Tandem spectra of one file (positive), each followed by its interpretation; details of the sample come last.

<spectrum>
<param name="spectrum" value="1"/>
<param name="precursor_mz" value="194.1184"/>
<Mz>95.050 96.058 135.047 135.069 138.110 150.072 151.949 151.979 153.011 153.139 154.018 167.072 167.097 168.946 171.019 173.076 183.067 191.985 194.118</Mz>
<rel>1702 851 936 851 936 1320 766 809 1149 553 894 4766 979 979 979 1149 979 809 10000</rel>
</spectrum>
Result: Tentative composition C11H16NO2+. This scan alone may not settle the call. Retention 243 s.

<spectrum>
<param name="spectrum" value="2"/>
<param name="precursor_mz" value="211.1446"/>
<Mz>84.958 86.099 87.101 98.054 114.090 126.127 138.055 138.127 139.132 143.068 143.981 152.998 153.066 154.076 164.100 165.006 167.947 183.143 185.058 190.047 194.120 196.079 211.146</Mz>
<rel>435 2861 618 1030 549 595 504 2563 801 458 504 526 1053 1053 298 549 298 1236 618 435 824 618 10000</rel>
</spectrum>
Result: Tentative composition C11H19N2O2+. Retention 255 s.

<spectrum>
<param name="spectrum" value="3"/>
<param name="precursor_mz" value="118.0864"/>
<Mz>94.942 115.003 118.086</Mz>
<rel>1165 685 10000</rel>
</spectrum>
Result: Tentative composition C5H12NO2+. This scan alone may not settle the call. Retention 281 s.

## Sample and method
Species named by the depositors: Escherichia coli
MS platform: maXis 4G
Preparation in this study: Culture supernatants from TSB overnight cultures at 37 C, solid-phase extraction (Oasis HLB, methanol elution); reverse-phase C18 UHPLC, positive-mode qTOF MS/MS (Bruker), 13 min gradient.
Medium: tryptic soy broth
Material: culture supernatant
Extract: solid-phase extraction, methanol eluate
Project: AMG Bloom Attack
MassIVE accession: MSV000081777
